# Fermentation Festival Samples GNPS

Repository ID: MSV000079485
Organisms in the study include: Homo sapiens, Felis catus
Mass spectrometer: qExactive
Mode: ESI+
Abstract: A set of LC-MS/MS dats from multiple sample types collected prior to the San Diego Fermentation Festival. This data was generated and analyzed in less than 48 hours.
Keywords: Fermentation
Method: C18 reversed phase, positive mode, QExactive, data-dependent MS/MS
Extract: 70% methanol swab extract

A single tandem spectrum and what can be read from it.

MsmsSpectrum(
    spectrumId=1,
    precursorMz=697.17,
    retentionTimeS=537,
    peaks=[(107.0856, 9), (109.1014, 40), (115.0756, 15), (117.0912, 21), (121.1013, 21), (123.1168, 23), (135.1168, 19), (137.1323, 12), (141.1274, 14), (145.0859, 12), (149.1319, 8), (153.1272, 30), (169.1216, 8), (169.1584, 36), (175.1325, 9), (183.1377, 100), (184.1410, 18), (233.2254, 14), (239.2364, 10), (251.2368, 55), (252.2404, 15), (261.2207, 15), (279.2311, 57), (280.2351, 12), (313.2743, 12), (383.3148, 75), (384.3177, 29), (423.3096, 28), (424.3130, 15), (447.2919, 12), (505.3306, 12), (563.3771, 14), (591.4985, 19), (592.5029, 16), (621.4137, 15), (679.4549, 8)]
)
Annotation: Low-mass fragments fit 169.1584 C11H21O+, 153.1272 C10H17O+, 149.1319 C11H17+, 145.0859 C7H13O3+, 141.1274 C9H17O+, 137.1323 C10H17+, 135.1168 C10H15+, 123.1168 C9H15+, 121.1013 C9H13+, 117.0912 C6H13O2+, 115.0756 C6H11O2+, 109.1014 C8H13+, 107.0856 C8H11+. No confident formula. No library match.
